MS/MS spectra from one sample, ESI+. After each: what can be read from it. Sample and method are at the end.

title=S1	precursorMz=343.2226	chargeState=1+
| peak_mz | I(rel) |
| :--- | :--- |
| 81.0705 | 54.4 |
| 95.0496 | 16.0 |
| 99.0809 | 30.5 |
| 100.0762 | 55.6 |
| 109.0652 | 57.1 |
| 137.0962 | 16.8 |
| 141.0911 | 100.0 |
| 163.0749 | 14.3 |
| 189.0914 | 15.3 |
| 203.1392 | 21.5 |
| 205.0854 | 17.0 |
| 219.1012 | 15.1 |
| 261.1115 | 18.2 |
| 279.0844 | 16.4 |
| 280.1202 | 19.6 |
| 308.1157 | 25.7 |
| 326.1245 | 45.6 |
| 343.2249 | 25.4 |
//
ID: Tentative composition C17H31N2O5+. This spectrum alone may not be enough to confirm it. Retention time: 3.3 min.
Fragment ions: 81.0705 C6H9+; 95.0496 C6H7O+; 99.0809 C6H11O+; 100.0762 C5H10NO+; 109.0652 C7H9O+; 137.0962 C9H13O+; 141.0911 C8H13O2+; 163.0749 C10H11O2+; 203.1392 C9H19N2O3+; 343.2249 C17H31N2O5+ precursor

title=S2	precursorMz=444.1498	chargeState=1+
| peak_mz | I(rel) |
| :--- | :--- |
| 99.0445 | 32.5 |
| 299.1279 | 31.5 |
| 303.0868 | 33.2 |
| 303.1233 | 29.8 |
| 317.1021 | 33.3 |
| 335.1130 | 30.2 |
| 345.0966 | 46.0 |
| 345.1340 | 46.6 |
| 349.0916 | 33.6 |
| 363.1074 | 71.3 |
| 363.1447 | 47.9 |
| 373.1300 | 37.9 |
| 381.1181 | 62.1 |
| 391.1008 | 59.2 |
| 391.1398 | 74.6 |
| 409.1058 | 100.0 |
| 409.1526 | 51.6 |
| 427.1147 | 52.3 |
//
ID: Ion C19H26NO11+, likely [M+NH4]+ of C19H22O11; structure open. Retention time: 3.3 min.
Fragment ions: 99.0445 C5H7O2+; 299.1279 C18H19O4+; 303.0868 C16H15O6+; 303.1233 C17H19O5+; 317.1021 C17H17O6+; 335.1130 C17H19O7+; 363.1074 C18H19O8+; 381.1181 C18H21O9+

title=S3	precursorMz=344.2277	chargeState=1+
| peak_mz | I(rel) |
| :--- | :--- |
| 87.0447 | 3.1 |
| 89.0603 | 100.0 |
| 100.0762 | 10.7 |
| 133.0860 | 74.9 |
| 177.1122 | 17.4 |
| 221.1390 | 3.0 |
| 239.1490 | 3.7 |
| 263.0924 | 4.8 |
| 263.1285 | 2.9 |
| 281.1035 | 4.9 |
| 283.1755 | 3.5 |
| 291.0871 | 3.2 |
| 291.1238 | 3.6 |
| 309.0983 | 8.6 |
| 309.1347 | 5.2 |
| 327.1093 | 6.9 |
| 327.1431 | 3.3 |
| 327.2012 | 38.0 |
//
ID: [M+NH4]+ of C14H30O8; probably heptaethylene glycol, OCCOCCOCCOCCOCCOCCOCCO or a near isomer. Retention time: 3.3 min.
Fragment ions: 89.0603 C4H9O2+; 133.0860 C6H13O3+; 177.1122 C8H17O4+
Possible structures for C14H30O8 [M+NH4]+ (probability): heptaethylene glycol, OCCOCCOCCOCCOCCOCCOCCO 15%; other 85%

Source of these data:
Source given for the study: environmental samples
Acquired on: Q Exactive
Preparation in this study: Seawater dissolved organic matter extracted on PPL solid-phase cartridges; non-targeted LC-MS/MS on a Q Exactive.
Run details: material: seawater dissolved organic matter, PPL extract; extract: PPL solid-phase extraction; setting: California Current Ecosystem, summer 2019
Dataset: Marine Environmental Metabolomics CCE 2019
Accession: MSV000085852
